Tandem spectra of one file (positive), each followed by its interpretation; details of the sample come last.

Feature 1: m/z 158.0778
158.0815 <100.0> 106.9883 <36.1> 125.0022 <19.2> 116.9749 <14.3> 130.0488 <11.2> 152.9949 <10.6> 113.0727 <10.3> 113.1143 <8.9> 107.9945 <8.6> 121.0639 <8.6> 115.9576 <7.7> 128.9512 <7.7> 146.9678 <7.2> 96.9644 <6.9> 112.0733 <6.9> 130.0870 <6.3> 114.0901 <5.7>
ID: Precursor loses CH2O2 to 112.0733. Observed at 48 s.

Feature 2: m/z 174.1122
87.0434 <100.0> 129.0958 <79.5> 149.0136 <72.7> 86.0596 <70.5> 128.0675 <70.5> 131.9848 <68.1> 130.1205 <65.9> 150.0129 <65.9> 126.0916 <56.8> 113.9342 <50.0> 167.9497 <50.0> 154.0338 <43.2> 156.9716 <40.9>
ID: Ion C8H16NO3+, likely [M+H]+ of C8H15NO3; structure open. Observed at 32 s.

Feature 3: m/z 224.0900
164.0702 <100.0> [C9H10NO2+ (loss of C2H4O2)] 182.0779 <42.5> 122.0579 <39.5> 206.0767 <15.1> 89.0597 <11.1> [C4H9O2+] 165.0755 <11.1> 81.0686 <10.5> 183.0805 <10.5> 97.1009 <9.9> 205.1276 <9.9> 95.0856 <9.6> [C7H11+] 185.0231 <9.6> 138.9852 <8.4> 175.1393 <8.4> 141.9561 <8.1> 176.9865 <8.1> 180.0828 <8.1> 164.0307 <7.2>
ID: Ion C11H14NO4+, likely [M+H]+ of C11H13NO4; structure open. A better scan would help confirm this. (p = 0.71). Observed at 150 s.

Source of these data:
Sample origin: Homo sapiens
Instrument: maXis
Preparation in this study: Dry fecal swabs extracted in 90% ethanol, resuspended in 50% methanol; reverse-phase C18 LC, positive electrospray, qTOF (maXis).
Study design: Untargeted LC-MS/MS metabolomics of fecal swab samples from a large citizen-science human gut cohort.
Clinical group: unhealthy (not otherwise specified)
Extract: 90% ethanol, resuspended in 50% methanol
Material: feces
Study: AmericanGut3K dataset
Tags: Fecal
Repository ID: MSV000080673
